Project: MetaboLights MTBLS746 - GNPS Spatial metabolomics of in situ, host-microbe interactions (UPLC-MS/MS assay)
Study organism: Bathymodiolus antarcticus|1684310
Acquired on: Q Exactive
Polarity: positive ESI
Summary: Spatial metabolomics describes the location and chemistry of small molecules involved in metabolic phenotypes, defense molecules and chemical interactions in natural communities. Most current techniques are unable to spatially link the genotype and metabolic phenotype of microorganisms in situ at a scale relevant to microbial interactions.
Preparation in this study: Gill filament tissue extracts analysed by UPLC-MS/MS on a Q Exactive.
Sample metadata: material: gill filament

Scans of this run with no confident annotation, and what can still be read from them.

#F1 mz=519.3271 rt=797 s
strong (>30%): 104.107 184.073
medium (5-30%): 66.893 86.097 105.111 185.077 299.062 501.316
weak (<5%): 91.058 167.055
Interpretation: Likely the lipid LPC 18:3 (C26H48NO7P, [M+H]+). The selected precursor is its M+1 isotope peak. Confidence 0.74.

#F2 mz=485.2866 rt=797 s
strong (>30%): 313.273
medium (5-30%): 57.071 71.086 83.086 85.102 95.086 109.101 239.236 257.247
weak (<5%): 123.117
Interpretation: Tentatively the lipid LPG 16:0 (C22H45O9P, [M+H]+).

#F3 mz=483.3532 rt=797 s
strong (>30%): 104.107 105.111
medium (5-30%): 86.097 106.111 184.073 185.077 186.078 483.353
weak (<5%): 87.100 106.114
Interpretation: Low-mass fragments fit 104.107 C5H14NO+, 86.097 C5H12N+. Formula: undetermined. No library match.

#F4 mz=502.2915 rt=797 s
strong (>30%): 86.097 [C5H12N+] 104.107 [C5H14NO+] 361.273 443.253
medium (5-30%): 67.055 [C5H7+] 69.071 [C5H9+] 81.070 [C6H9+] 93.070 [C7H9+] 95.086 [C7H11+] 119.086 [C9H11+]
Interpretation: Best ion formula, uncertain: C25H45NO7P+. Confidence 0.67.

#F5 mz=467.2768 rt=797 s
strong (>30%): 155.010 [C3H8O5P+] 313.273 326.276
medium (5-30%): 57.071 [C4H9+] 71.086 [C5H11+] 81.070 [C6H9+] 83.086 [C6H11+] 85.102 [C6H13+] 95.086 [C7H11+] 109.102 [C8H13+]
Interpretation: Best ion formula, uncertain: C22H44O8P+. Confidence 0.68.

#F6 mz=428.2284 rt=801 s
strong (>30%): 95.086 [C7H11+] 119.086 [C9H11+] 121.101 [C9H13+] 141.999 [C2H8NO2S2+] 203.179 [C15H23+] 245.226 269.226 287.236
medium (5-30%): 131.086 [C10H11+] 133.101 [C10H13+]
Interpretation: Best ion formula, uncertain: C22H38NO3S2+. Confidence 0.79.

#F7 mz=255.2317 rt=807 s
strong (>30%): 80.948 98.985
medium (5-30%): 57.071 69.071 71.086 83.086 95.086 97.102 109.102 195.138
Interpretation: Composition C16H31O2+; not identified further. Much of the strong signal is not assigned to this ion.

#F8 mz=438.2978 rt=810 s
strong (>30%): 62.061 [C2H8NO+] 71.086 [C5H11+] 80.948 89.060 97.102 [C7H13+] 98.985 [H4O4P+]
medium (5-30%): 57.071 [C4H9+] 69.071 [C5H9+] 133.086 173.021 [C3H10O6P+]
Interpretation: C21H45NO6P+; most likely C21H44NO6P as [M+H]+. No structure assigned. Likely class: Glycerophospholipids. Confidence 0.93.

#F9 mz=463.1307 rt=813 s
strong (>30%): 223.063 225.043 299.062 [C16H13NO3S+•] 360.028
medium (5-30%): 73.047 91.058 [C4H11S+] 167.056 285.010 355.071 359.028
Interpretation: Best ion formula, uncertain: C23H22F3N2O3S+. Confidence 0.78.

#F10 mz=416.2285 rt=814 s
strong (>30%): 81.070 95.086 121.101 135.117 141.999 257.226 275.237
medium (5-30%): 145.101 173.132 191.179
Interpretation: Tentative formulas, best first: C21H38NO3S2+ (score 0.66, explains 87%). If right, neutral C21H37NO3S2, [M+H]+. If C21H38NO3S2+: peaks explained: 275.237 C19H31O+, 257.226 C19H29+, 191.179 C14H23+, 173.132 C13H17+, 145.101 C11H13+, 141.999 C2H8NO2S2+, 135.117 C10H15+, 121.101 C9H13+, 95.086 C7H11+, 81.070 C6H9+. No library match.

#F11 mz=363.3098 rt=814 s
strong (>30%): 57.071 [C4H9+] 67.055 [C5H7+] 71.086 [C5H11+] 79.055 [C6H7+] 81.070 [C6H9+] 89.060 93.070 [C7H9+] 95.086 [C7H11+] 107.086 [C8H11+] 121.101 [C9H13+]
Interpretation: [M+H]+ of C20H42O5; a weak lead is 3,6,9,12-Tetraoxatetracosan-1-ol, CCCCCCCCCCCCOCCOCCOCCOCCO or something close to it. This scan alone may not settle the call. Confidence 0.50.
Structure candidates for C20H42O5 [M+H]+, most likely first: 0.50 3,6,9,12-Tetraoxatetracosan-1-ol, CCCCCCCCCCCCOCCOCCOCCOCCO; 0.03 2-[2-[2-[2-(3-methylundecoxy)ethoxy]ethoxy]ethoxy]ethanol, CCCCCCCCC(C)CCOCCOCCOCCOCCO; 0.47 not listed

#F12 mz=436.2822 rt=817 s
strong (>30%): 264.268 [C18H34N+] 282.279 [C18H36NO+]
medium (5-30%): 362.245 [C18H37NO4P+] 418.271 [C21H41NO5P+]
weak (<5%): 95.086 [C7H11+] 148.004 155.010 [C3H8O5P+] 436.282 [C21H43NO6P+ (precursor)]
Interpretation: Tentatively the lipid LPE O-16:2 (C21H42NO6P, [M+H]+). Confidence 0.69.

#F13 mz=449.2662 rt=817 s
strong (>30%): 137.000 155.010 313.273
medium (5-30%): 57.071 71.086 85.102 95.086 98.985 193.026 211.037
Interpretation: Low-mass fragments fit 95.086 C7H11+, 85.102 C6H13+, 71.086 C5H11+. Formula: undetermined. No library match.

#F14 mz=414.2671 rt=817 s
strong (>30%): 126.022 [C2H8NO3S+]
medium (5-30%): 67.055 [C5H7+] 81.070 [C6H9+] 95.086 [C7H11+] 109.102 [C8H13+] 121.101 [C9H13+] 135.117 [C10H15+] 177.164 [C13H21+] 271.242 [C20H31+] 289.252 [C20H33O+]
Interpretation: Tentatively the lipid FA 20:3 amide of taurine (C22H39NO4S, [M+H]+). Confidence 0.94.

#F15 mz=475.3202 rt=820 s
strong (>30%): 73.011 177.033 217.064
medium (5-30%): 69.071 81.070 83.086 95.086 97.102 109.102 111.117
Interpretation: Low-mass fragments fit 111.117 C8H15+, 109.102 C8H13+, 97.102 C7H13+, 95.086 C7H11+, 83.086 C6H11+, 81.070 C6H9+, 69.071 C5H9+. Tentative formulas, best first: C24H47N2O5S+ (score 0.42, explains 93%). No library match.

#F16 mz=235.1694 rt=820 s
strong (>30%): 235.169 [C15H23O2+ (precursor)]
medium (5-30%): 57.071 [C4H9+] 81.070 [C6H9+] 95.086 [C7H11+] 133.101 [C10H13+] 179.107 [C11H15O2+] 217.195
weak (<5%): 109.102 [C8H13+] 121.101 [C9H13+] 123.117 [C9H15+]
Interpretation: C15H23O2+; most likely C15H22O2 as [M+H]+. No structure assigned. Confidence 0.96.
Structure candidates for C15H22O2 [M+H]+, most likely first: 0.22 3,5-Ditert-butyl-4-hydroxybenzaldehyde, CC(C)(C)c1cc(C=O)cc(C(C)(C)C)c1O; 0.13 3,5-Di-tert-butylsalicylaldehyde, CC(C)(C)c1cc(C=O)c(O)c(C(C)(C)C)c1; 0.04 3,5-Di-tert-butylbenzoic acid, CC(C)(C)c1cc(C(=O)O)cc(C(C)(C)C)c1; 0.61 not listed

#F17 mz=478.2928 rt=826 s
strong (>30%): 337.273
medium (5-30%): 69.071 [C5H9+] 81.070 [C6H9+] 95.086 [C7H11+] 109.102 [C8H13+] 123.117 [C9H15+] 129.055 [C6H9O3+] 184.073 [C5H15NO4P+] 245.226 [C18H29+] 315.279
Interpretation: Composition C23H45NO7P+; not identified further. Confidence 0.99.

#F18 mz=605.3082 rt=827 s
strong (>30%): 155.010 [C3H8O5P+] 289.252
medium (5-30%): 95.086 [C7H11+] 98.985 [H4O4P+] 121.101 [C9H13+] 135.117 [C10H15+] 173.132 [C13H17+] 261.257 271.242 363.289
Interpretation: Best ion formula, uncertain: C29H50O11P+. Confidence 0.71.

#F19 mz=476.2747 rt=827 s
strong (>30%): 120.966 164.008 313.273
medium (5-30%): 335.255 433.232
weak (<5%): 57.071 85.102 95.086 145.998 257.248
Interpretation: Composition C21H44NNaO7P+; not identified further.

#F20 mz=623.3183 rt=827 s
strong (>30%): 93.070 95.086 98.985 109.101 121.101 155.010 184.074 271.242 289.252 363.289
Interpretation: Low-mass fragments fit 121.101 C9H13+, 109.101 C8H13+, 95.086 C7H11+, 93.070 C7H9+. Tentative formulas, best first: C34H48NaO9+ (score 0.34, explains 96%). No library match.

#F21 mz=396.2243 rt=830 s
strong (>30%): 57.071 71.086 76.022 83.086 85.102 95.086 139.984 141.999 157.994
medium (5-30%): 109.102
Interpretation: Low-mass fragments fit 109.102 C8H13+, 95.086 C7H11+, 85.102 C6H13+, 83.086 C6H11+. Formula: undetermined. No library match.

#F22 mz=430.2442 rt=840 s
strong (>30%): 141.999 [C2H8NO2S2+] 271.242 289.252
medium (5-30%): 81.070 [C6H9+] 95.086 [C7H11+] 109.101 [C8H13+] 110.027 [C2H8NO2S+] 121.101 [C9H13+] 123.989 [C2H6NOS2+] 135.117 [C10H15+]
Interpretation: Best ion formula, uncertain: C22H40NO3S2+. Confidence 0.80.

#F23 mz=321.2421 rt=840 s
strong (>30%): 67.055 [C5H7+] 81.070 [C6H9+] 93.070 [C7H9+] 95.086 [C7H11+] 105.070 [C8H9+] 119.086 [C9H11+] 131.086 [C10H11+] 145.101 [C11H13+] 159.117 [C12H15+] 257.226
Interpretation: C20H33O3+; most likely C20H32O3 as [M+H]+. No structure assigned. Confidence 0.85.

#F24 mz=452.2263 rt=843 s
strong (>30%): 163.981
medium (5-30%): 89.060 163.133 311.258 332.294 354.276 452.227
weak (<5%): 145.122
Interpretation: Best ion formula, uncertain: C22H39NNaO3S2+. This ion alone may not settle the call.

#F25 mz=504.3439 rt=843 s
strong (>30%): 81.070 [C6H9+] 86.097 [C5H12N+] 95.086 [C7H11+] 104.107 [C5H14NO+] 121.101 [C9H13+] 363.289 504.345 [C26H51NO6P+ (precursor)]
medium (5-30%): 67.055 [C5H7+] 107.086 [C8H11+] 184.073 [C5H15NO4P+]
Interpretation: Composition C26H51NO6P+; not identified further. This scan alone may not settle the call. Confidence 0.94.

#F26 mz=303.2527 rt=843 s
strong (>30%): 57.071 [C4H9+] 71.086 [C5H11+] 81.070 [C6H9+] 85.102 [C6H13+] 95.086 [C7H11+] 109.101 [C8H13+] 285.242 [C17H33O3+]
medium (5-30%): 69.071 [C5H9+] 97.102 [C7H13+] 123.117 [C9H15+]
Interpretation: C17H35O4+; most likely C17H34O4 as [M+H]+. No structure assigned. Confidence 0.98.

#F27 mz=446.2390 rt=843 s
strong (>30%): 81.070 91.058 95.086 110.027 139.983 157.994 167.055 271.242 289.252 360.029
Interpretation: Low-mass fragments fit 95.086 C7H11+, 81.070 C6H9+. Formula: undetermined. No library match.

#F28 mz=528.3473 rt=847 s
strong (>30%): 86.097 [C5H12N+] 181.026 [C5H10O5P+] 528.345 [C28H51NO6P+ (precursor)]
medium (5-30%): 71.074 125.000 [C2H6O4P+] 163.015 [C5H8O4P+] 184.073 [C5H15NO4P+] 469.271
weak (<5%): 93.070 [C7H9+] 95.086
Interpretation: Best ion formula, uncertain: C28H51NO6P+. Confidence 0.85.

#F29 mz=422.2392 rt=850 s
strong (>30%): 69.071 [C5H9+] 76.022 [C2H6NS+] 81.071 [C6H9+] 83.086 [C6H11+] 95.086 [C7H11+] 109.101 [C8H13+] 121.101 [C9H13+] 139.984 [C2H6NO2S2+] 141.999 [C2H8NO2S2+] 157.994 [C2H8NO3S2+]
Interpretation: Best ion formula, uncertain: C20H40NO4S2+. This ion alone may not settle the call. Confidence 0.87.

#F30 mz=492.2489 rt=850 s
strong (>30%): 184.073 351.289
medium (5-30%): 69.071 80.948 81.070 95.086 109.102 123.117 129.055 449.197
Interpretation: Low-mass fragments fit 129.055 C6H9O3+, 123.117 C9H15+, 109.102 C8H13+, 95.086 C7H11+, 81.070 C6H9+, 69.071 C5H9+. Formula: undetermined. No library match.

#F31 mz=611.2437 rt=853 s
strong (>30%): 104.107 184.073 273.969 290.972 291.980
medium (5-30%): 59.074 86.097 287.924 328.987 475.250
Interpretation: Low-mass fragments fit 104.107 C5H14NO+, 86.097 C5H12N+. Formula: undetermined. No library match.

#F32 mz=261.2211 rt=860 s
strong (>30%): 243.210 261.221 [C18H29O+ (precursor)]
medium (5-30%): 93.070 [C7H9+] 121.101 [C9H13+] 131.086 [C10H11+] 135.117 [C10H15+] 145.101 [C11H13+] 163.148 [C12H19+] 173.132 [C13H17+] 177.164 [C13H21+]
Interpretation: Composition C18H29O+; not identified further. Confidence 1.00.

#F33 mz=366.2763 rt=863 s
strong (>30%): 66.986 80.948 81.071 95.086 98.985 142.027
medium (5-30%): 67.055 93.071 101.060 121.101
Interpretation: Low-mass fragments fit 121.101 C9H13+, 101.060 C5H9O2+, 95.086 C7H11+, 93.071 C7H9+, 81.071 C6H9+, 67.055 C5H7+. Formula: undetermined. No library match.

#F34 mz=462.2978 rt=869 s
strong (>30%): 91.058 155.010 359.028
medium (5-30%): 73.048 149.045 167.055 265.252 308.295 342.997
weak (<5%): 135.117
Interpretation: Best ion formula, uncertain: C23H45NO6P+. This scan alone may not settle the call. Much of the strong signal is not assigned to this ion.
